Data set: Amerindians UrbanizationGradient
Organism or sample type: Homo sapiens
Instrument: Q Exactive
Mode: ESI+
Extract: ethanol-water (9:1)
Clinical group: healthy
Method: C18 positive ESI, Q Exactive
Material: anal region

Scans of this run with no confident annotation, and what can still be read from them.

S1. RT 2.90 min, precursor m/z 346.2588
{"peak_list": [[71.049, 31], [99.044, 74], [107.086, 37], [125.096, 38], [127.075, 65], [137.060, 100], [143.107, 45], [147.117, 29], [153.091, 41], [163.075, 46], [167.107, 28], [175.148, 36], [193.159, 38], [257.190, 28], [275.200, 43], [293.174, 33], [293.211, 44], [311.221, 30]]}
Ion C18H36NO5+, likely [M+NH4]+ of C18H32O5; structure open. (p = 0.88).
Peaks:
- 71.049: C4H7O+
- 99.044: C5H7O2+
- 107.086: C8H11+
- 127.075: C7H11O2+
- 137.060: C8H9O2+
- 143.107: C8H15O2+
- 147.117: C11H15+ (C7H21NO5 lost)
- 153.091: C9H13O2+ (C9H23NO3 lost)
- 163.075: C10H11O2+ (C8H25NO3 lost)
- 167.107: C10H15O2+ (C8H21NO3 lost)
- 175.148: C13H19+ (C5H17NO5 lost)
- 257.190: C18H25O+ (H11NO4 lost)
- 275.200: C18H27O2+ (H9NO3 lost)
- 293.211: C18H29O3+ (2 H2O + NH3 lost)
- 311.221: C18H31O4+ (H2O + NH3 lost)

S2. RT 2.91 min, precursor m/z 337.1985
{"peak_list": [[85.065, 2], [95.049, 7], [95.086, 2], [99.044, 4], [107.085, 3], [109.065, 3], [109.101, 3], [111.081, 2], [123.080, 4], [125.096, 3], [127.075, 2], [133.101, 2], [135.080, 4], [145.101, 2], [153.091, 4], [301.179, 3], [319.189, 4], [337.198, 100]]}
Losses from the precursor: H2O to 319.189, 2 H2O to 301.179. Low-mass fragments fit 145.101 C11H13+, 111.081 C7H11O+, 109.101 C8H13+, 107.085 C8H11+, 95.086 C7H11+. Tentative formulas, best first: C17H30NaO5+ (100% of fragment height).

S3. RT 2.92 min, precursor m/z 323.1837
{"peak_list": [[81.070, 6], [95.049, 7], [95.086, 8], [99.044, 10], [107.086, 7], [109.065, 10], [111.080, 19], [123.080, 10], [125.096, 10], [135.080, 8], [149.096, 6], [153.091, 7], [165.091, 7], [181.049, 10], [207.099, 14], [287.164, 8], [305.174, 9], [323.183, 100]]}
Losses from the precursor: H2O to 305.174, 2 H2O to 287.164. Low-mass fragments fit 109.065 C7H9O+, 107.086 C8H11+, 95.086 C7H11+, 81.070 C6H9+.

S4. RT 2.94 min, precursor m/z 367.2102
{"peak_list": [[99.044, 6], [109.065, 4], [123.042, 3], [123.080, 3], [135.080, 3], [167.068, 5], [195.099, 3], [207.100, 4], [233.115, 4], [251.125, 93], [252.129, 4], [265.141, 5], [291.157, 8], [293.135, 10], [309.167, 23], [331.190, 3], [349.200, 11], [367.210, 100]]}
Ion C18H32NaO6+, likely [M+Na]+ of C18H32O6; structure open. Another ion of the same compound would help confirm this. (p = 0.82).
Peaks:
- 99.044: C5H7O2+
- 109.065: C7H9O+
- 167.068: C7H12NaO3+
- 233.115: C12H18NaO3+ (C6H14O3 lost)
- 251.125: C12H20NaO4+ (C6H12O2 lost)
- 265.141: C13H22NaO4+ (C5H10O2 lost)
- 291.157: C15H24NaO4+ (C3H8O2 lost)
- 293.135: C14H22NaO5+ (C4H10O lost)
- 309.167: C15H26NaO5+ (C3H6O lost)
- 349.200: C18H30NaO5+ (H2O lost)
- 367.210: C18H32NaO6+ precursor

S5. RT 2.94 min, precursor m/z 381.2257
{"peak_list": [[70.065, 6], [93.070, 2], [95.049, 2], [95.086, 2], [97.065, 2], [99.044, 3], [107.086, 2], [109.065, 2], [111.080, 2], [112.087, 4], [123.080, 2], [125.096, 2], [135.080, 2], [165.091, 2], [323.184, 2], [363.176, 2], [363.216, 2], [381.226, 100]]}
Losses from the precursor: H2O to 363.216. Low-mass fragments fit 107.086 C8H11+, 95.086 C7H11+, 93.070 C7H9+, 70.065 C4H8N+. Possible markers: 70.065 (proline immonium).

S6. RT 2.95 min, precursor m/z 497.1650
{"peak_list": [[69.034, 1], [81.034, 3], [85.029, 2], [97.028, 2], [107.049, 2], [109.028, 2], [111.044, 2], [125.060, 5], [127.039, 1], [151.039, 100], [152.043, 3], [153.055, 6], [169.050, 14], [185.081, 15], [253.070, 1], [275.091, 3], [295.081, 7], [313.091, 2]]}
[M+H]+ of C23H28O12; a weak lead is COc1cc(C(=O)OCC2OC(Oc3cc(OC)c(OC)c(OC)c3)C(O)C(O)C2O)ccc1O or something close to it. Class: Tannins. (p = 0.53).
Peaks:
- 125.060: C7H9O2+
- 151.039: C8H7O3+
- 153.055: C8H9O3+
- 169.050: C8H9O4+
- 185.081: C9H13O4+
- 295.081: C14H15O7+
Possible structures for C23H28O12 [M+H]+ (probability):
- COc1cc(C(=O)OCC2OC(Oc3cc(OC)c(OC)c(OC)c3)C(O)C(O)C2O)ccc1O, p=53%
- something else, p=47%

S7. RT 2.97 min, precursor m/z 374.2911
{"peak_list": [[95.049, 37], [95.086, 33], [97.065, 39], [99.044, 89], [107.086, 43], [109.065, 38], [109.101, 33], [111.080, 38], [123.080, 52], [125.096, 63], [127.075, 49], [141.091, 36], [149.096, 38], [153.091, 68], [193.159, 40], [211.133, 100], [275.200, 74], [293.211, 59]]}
Low-mass fragments fit 109.101 C8H13+, 107.086 C8H11+, 95.086 C7H11+. Tentative formulas, best first: C20H40NO5+ (93% of fragment height).

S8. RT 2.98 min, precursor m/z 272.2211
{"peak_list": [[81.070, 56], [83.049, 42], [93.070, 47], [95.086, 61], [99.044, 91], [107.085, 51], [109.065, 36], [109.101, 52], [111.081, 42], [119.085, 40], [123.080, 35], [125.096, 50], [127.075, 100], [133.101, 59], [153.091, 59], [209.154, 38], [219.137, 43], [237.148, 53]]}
Best ion formula, uncertain: C15H30NO3+. (p = 0.56).
Peaks:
- 81.070: C6H9+ (C9H21NO3 lost)
- 83.049: C5H7O+ (C10H23NO2 lost)
- 93.070: C7H9+ (C8H21NO3 lost)
- 95.086: C7H11+ (C8H19NO3 lost)
- 99.044: C5H7O2+ (C10H23NO lost)
- 107.085: C8H11+ (C7H19NO3 lost)
- 109.065: C7H9O+ (C8H21NO2 lost)
- 109.101: C8H13+ (C7H17NO3 lost)
- 111.081: C7H11O+ (C8H19NO2 lost)
- 119.085: C9H11+ (C6H19NO3 lost)
- 127.075: C7H11O2+ (C8H19NO lost)
- 209.154: C13H21O2+ (C2H9NO lost)

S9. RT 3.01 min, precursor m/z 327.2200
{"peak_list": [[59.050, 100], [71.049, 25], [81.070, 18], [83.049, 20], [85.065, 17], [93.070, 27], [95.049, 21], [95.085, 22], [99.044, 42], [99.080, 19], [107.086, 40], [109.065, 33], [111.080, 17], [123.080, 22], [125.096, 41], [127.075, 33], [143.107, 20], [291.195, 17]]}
Low-mass fragments fit 107.086 C8H11+, 95.085 C7H11+, 93.070 C7H9+, 83.049 C5H7O+, 81.070 C6H9+, 71.049 C4H7O+, 59.050 C3H7O+.

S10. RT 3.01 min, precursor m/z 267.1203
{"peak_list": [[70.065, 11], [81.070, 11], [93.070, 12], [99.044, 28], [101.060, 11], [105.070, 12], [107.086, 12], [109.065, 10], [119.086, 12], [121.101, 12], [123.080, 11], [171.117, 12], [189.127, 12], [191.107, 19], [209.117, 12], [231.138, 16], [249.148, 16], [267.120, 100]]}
Low-mass fragments fit 107.086 C8H11+, 105.070 C8H9+, 93.070 C7H9+, 81.070 C6H9+, 70.065 C4H8N+. Possible markers: 70.065 (proline immonium).

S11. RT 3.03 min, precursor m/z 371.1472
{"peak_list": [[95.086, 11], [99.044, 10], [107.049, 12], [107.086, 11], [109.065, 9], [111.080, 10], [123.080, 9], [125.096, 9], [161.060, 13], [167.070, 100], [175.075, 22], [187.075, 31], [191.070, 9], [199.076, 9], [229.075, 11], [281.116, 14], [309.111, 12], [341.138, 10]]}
Probably not a sample metabolite as such: calcium adduct ion, CaC13H28N2O6Na+. (p = 0.51)

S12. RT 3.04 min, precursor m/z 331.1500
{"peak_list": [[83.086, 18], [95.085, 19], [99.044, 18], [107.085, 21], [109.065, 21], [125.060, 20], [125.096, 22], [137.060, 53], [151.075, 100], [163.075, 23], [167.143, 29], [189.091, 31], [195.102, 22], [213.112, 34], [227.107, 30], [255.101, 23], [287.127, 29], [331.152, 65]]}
Best ion formula, uncertain: C17H24NaO5+. Another ion of the same compound would help confirm this. (p = 0.57).
Peaks:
- 83.086: C6H11+
- 95.085: C7H11+
- 99.044: C5H7O2+
- 107.085: C8H11+
- 109.065: C7H9O+
- 125.060: C7H9O2+
- 137.060: C8H9O2+ (C9H15NaO3 lost)
- 151.075: C9H11O2+ (C8H13NaO3 lost)
- 163.075: C10H11O2+ (C7H13NaO3 lost)
- 167.143: C11H19O+ (C6H5NaO4 lost)
- 189.091: C12H13O2+ (C5H11NaO3 lost)
- 195.102: C11H15O3+ (C6H9NaO2 lost)
- 213.112: C11H17O4+ (C6H7NaO lost)
- 227.107: C15H15O2+ (C2H9NaO3 lost)
- 331.152: C17H24NaO5+ precursor

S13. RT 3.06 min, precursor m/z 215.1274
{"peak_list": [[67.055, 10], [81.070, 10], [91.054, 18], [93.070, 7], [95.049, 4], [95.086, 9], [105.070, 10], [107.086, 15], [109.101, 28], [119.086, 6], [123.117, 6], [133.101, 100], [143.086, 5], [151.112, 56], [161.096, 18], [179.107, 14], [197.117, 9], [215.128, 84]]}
Tentatively the lipid FA 11:2;O2 (C11H18O4, [M+H]+). (p = 0.60).
Peaks:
- 67.055: C5H7+ (C6H12O4 lost)
- 81.070: C6H9+ (C5H10O4 lost)
- 91.054: C7H7+ (C4H12O4 lost)
- 93.070: C7H9+ (C4H10O4 lost)
- 95.049: C6H7O+ (C5H12O3 lost)
- 95.086: C7H11+ (C4H8O4 lost)
- 105.070: C8H9+ (C3H10O4 lost)
- 107.086: C8H11+ (C3H8O4 lost)
- 109.101: C8H13+ (C3H6O4 lost)
- 119.086: C9H11+ (C2H8O4 lost)
- 123.117: C9H15+ (C2H4O4 lost)
- 143.086: C11H11+ (H8O4 lost)
- 151.112: C10H15O+ (CH2O2 + H2O lost)
- 161.096: C11H13O+ (3 H2O lost)
- 179.107: C11H15O2+ (2 H2O lost)
- 197.117: C11H17O3+ (H2O lost)
- 215.128: C11H19O4+ precursor

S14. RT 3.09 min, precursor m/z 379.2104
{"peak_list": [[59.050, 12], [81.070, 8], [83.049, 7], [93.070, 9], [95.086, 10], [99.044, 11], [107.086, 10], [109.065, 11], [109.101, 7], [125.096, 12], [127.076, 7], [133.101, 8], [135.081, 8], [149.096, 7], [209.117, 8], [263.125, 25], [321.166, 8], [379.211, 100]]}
Low-mass fragments fit 127.076 C7H11O2+, 109.101 C8H13+, 107.086 C8H11+, 95.086 C7H11+, 93.070 C7H9+, 83.049 C5H7O+, 81.070 C6H9+, 59.050 C3H7O+.

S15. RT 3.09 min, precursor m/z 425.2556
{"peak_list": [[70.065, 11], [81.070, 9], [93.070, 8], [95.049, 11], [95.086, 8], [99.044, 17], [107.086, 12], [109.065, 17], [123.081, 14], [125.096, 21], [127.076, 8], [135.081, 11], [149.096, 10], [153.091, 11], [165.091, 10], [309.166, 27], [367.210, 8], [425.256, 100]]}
Low-mass fragments fit 127.076 C7H11O2+, 107.086 C8H11+, 99.044 C5H7O2+, 95.086 C7H11+, 93.070 C7H9+, 81.070 C6H9+, 70.065 C4H8N+. Possible markers: 70.065 (proline immonium).

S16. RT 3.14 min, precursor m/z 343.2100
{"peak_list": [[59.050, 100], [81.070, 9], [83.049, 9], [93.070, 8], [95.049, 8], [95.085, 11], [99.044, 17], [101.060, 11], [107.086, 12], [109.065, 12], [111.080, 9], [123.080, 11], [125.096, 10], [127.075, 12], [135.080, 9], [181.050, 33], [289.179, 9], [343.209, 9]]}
Ion C18H31O6+, likely [M+H]+ of C18H30O6; structure open. (p = 0.81).
Peaks:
- 59.050: C3H7O+
- 81.070: C6H9+
- 83.049: C5H7O+
- 93.070: C7H9+
- 95.049: C6H7O+
- 95.085: C7H11+
- 99.044: C5H7O2+
- 101.060: C5H9O2+
- 107.086: C8H11+
- 109.065: C7H9O+
- 111.080: C7H11O+
- 127.075: C7H11O2+
- 181.050: C9H9O4+ (C9H22O2 lost)
- 289.179: C18H25O3+ (3 H2O lost)
- 343.209: C18H31O6+ precursor

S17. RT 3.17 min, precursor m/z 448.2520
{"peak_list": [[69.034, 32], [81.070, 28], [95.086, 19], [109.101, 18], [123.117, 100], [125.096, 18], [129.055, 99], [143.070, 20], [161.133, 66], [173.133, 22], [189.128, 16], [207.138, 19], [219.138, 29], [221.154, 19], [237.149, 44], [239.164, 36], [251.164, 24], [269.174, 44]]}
Ion C21H38NO9+, likely [M+NH4]+ of C21H34O9; structure open. A better scan would help confirm this. (p = 0.75).
Peaks:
- 69.034: C4H5O+
- 81.070: C6H9+
- 95.086: C7H11+
- 109.101: C8H13+
- 123.117: C9H15+
- 129.055: C6H9O3+
- 143.070: C7H11O3+
- 161.133: C12H17+
- 173.133: C13H17+
- 189.128: C13H17O+
- 207.138: C13H19O2+
- 219.138: C14H19O2+
- 221.154: C14H21O2+
- 237.149: C14H21O3+
- 239.164: C14H23O3+
- 251.164: C15H23O3+ (C6H15NO6 lost)
- 269.174: C15H25O4+ (C6H13NO5 lost)

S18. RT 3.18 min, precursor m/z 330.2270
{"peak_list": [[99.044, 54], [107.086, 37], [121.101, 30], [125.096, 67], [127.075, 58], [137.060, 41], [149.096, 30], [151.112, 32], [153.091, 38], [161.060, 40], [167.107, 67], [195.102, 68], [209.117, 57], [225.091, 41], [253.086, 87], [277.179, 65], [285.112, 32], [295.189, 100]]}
Best ion formula, uncertain: C17H32NO5+. (p = 0.63).
Peaks:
- 99.044: C5H7O2+
- 107.086: C8H11+
- 127.075: C7H11O2+
- 137.060: C8H9O2+ (C9H23NO3 lost)
- 151.112: C10H15O+ (C7H17NO4 lost)
- 153.091: C9H13O2+ (C8H19NO3 lost)
- 161.060: C10H9O2+ (C7H23NO3 lost)
- 167.107: C10H15O2+ (C7H17NO3 lost)
- 277.179: C17H25O3+ (2 H2O + NH3 lost)
- 295.189: C17H27O4+ (H2O + NH3 lost)

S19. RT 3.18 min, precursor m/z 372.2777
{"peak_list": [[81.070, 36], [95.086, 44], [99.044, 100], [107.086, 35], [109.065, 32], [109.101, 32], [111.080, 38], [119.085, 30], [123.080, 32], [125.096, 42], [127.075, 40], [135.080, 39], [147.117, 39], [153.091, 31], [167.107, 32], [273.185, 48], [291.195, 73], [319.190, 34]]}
Low-mass fragments fit 147.117 C11H15+, 119.085 C9H11+, 109.101 C8H13+, 107.086 C8H11+, 95.086 C7H11+, 81.070 C6H9+.

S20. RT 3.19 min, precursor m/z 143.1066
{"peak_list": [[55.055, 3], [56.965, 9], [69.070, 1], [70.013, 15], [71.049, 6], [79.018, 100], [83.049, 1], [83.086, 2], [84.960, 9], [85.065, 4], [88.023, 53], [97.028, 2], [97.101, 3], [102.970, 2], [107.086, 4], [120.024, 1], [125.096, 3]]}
Ion C8H15O2+, likely [M+H]+ of C8H14O2; structure open. Much of the strong signal is not assigned to this ion.

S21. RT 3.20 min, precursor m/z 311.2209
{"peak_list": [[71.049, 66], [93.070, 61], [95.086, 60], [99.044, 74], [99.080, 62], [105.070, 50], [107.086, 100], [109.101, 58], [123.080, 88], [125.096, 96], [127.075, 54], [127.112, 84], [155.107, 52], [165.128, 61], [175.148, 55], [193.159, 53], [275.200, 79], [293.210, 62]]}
Losses from the precursor: H2O to 293.210, 2 H2O to 275.200. Low-mass fragments fit 109.101 C8H13+, 107.086 C8H11+, 105.070 C8H9+, 95.086 C7H11+, 93.070 C7H9+, 71.049 C4H7O+.

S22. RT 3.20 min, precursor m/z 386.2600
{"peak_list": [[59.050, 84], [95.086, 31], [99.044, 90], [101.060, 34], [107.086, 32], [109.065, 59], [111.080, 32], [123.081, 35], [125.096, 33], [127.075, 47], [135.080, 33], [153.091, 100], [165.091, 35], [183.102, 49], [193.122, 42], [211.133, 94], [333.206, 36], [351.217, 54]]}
Low-mass fragments fit 107.086 C8H11+, 95.086 C7H11+, 59.050 C3H7O+.

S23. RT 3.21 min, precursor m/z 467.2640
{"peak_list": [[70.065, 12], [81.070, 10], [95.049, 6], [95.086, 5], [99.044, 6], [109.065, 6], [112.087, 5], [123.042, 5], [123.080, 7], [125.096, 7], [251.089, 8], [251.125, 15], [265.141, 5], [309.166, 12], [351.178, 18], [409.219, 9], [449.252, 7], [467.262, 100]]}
Losses from the precursor: H2O to 449.252. Low-mass fragments fit 95.086 C7H11+, 81.070 C6H9+, 70.065 C4H8N+. Possible markers: 70.065 (proline immonium).

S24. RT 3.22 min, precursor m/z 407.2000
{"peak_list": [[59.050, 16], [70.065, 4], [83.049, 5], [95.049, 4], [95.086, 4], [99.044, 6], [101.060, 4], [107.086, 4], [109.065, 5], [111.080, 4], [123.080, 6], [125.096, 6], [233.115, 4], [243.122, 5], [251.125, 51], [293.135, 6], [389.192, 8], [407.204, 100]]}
Low-mass fragments fit 107.086 C8H11+, 95.086 C7H11+, 83.049 C5H7O+, 70.065 C4H8N+, 59.050 C3H7O+. Tentative formulas, best first: C17H31N2O9+ (92% of fragment height).

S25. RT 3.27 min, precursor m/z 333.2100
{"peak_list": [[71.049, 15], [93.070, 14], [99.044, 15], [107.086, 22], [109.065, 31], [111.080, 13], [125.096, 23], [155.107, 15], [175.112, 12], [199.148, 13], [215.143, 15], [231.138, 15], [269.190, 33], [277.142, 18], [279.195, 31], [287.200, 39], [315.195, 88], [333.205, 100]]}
Low-mass fragments fit 107.086 C8H11+, 93.070 C7H9+, 71.049 C4H7O+.
